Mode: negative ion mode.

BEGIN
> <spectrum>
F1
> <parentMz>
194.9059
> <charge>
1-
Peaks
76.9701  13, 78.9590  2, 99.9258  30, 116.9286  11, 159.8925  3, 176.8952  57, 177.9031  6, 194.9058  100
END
Likely inorganic or metal-containing ion. Eluted at 7.6 min. Collision energy 77.

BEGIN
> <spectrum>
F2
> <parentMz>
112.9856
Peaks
68.9958  100 (CF3- loss of CO2), 112.9856  13 (C2F3O2- precursor)
END
Likely Trifluoroacetic acid, O=C(O)C(F)(F)F (C2HF3O2, [M-H]-). Likely class: Carboxylic acids and derivatives. Eluted at 7.6 min. Collision energy 77.
Structure candidates for C2HF3O2 [M-H]-, most likely first: 0.82 Trifluoroacetic acid, O=C(O)C(F)(F)F; 0.18 other

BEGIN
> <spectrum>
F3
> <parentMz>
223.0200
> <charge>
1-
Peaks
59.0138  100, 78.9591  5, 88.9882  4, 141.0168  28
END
Likely salt cluster ion: C6H9O6Na2-. Eluted at 7.6 min. Collision energy 77.

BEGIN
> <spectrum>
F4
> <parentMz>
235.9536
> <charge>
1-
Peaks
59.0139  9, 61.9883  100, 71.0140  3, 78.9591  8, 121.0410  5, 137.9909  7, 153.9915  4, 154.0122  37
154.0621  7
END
Unassigned. Eluted at 7.6 min. Collision energy 77.

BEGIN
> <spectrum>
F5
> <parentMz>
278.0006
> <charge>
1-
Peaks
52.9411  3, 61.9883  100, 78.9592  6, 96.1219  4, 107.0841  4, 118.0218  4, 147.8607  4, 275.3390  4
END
Ranked ion formulas (unconfirmed): C7H9N3O5PS- (51% of fragment height). Eluted at 7.6 min. Collision energy 77.

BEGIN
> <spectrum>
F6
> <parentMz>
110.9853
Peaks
41.9986  4, 67.0190  11, 78.9591  100 (O3P- metaphosphate), 110.9854  11 (CH4O4P- precursor)
END
Likely Methyl dihydrogen phosphate, COP(=O)(O)O (CH5O4P, [M-H]-). The spectrum may be mixed. Eluted at 7.6 min. Collision energy 77.
Structure candidates for CH5O4P [M-H]-, most likely first: 0.80 Methyl dihydrogen phosphate, COP(=O)(O)O; 0.20 other

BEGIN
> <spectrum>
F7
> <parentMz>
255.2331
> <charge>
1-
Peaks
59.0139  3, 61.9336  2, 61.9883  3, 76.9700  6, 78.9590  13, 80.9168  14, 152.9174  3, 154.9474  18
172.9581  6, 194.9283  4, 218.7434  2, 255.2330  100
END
Composition C16H31O2-; not identified further. Eluted at 7.6 min. Collision energy 77.

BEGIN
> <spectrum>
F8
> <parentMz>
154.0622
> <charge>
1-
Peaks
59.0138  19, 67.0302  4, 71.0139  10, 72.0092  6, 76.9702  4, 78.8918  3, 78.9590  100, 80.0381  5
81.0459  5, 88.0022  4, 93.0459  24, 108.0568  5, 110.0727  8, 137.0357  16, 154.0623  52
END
Composition C6H8N3O2-; not identified further. Eluted at 7.6 min. Collision energy 77.

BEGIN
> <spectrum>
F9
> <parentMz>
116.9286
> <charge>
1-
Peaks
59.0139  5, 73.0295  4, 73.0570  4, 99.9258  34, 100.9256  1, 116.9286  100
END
Unknown. Eluted at 7.6 min. Collision energy 77.

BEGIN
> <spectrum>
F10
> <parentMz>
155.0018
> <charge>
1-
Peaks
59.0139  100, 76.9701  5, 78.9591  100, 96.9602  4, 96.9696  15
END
Likely inorganic or metal-containing ion. Eluted at 7.6 min. Collision energy 77.

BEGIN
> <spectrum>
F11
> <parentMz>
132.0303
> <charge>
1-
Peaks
43.0189  5 (C2H3O- loss of C2H3NO3), 71.0139  48 (C3H3O2- loss of CH3NO2), 72.9932  11 (C2HO3- loss of C2H5NO), 88.0404  47 (C3H6NO2- loss of CO2), 89.0245  5 (C3H5O3- loss of HNCO), 114.0197  3, 115.0038  100 (C4H3O4- loss of NH3), 132.0304  33 (C4H6NO4- precursor)
END
Likely Aspartic acid, NC(CC(=O)O)C(=O)O (C4H7NO4, [M-H]-). This scan alone may not settle the call. Eluted at 7.6 min. Collision energy 77.
Structure candidates for C4H7NO4 [M-H]-, most likely first: 0.88 Aspartic acid, NC(CC(=O)O)C(=O)O; 0.12 other

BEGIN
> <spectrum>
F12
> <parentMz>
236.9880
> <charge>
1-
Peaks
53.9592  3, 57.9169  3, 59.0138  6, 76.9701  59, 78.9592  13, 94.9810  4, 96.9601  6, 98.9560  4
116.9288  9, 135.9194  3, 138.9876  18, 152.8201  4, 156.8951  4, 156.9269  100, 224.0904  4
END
Likely inorganic or metal-containing ion. Eluted at 7.6 min. Collision energy 77.

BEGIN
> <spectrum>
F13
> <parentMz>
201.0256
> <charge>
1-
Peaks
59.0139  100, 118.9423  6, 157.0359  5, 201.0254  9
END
Ranked ion formulas (unconfirmed): C5H13O4S2- (66% of fragment height). Eluted at 7.6 min. Collision energy 77.

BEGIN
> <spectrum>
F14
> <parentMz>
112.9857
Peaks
68.9958  100 (CF3- loss of CO2), 112.9857  12 (C2F3O2- precursor)
END
Likely Trifluoroacetic acid, O=C(O)C(F)(F)F (C2HF3O2, [M-H]-). Likely class: Carboxylic acids and derivatives. Eluted at 7.6 min. Collision energy 77.
Structure candidates for C2HF3O2 [M-H]-, most likely first: 0.82 Trifluoroacetic acid, O=C(O)C(F)(F)F; 0.18 other

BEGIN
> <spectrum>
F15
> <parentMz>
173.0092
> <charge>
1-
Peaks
85.0295  100 (C4H5O2- loss of C2O4), 111.0089  10 (C5H3O3- loss of CH2O3), 129.0195  22 (C5H5O4- loss of CO2)
END
Likely Aconitic acid, O=C(O)C=C(CC(=O)O)C(=O)O (C6H6O6, [M-H]-). Likely class: Carboxylic acids and derivatives. Eluted at 7.7 min. Collision energy 77.
Structure candidates for C6H6O6 [M-H]-, most likely first: 0.88 Aconitic acid, O=C(O)C=C(CC(=O)O)C(=O)O; 0.12 other

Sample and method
Organism or sample type: Mus musculus
Instrument: Thermo orbitrap exploris 240
Time: 24 h
Material: differentiated brown adipocytes
Genotype: MBC knockout
Treatment: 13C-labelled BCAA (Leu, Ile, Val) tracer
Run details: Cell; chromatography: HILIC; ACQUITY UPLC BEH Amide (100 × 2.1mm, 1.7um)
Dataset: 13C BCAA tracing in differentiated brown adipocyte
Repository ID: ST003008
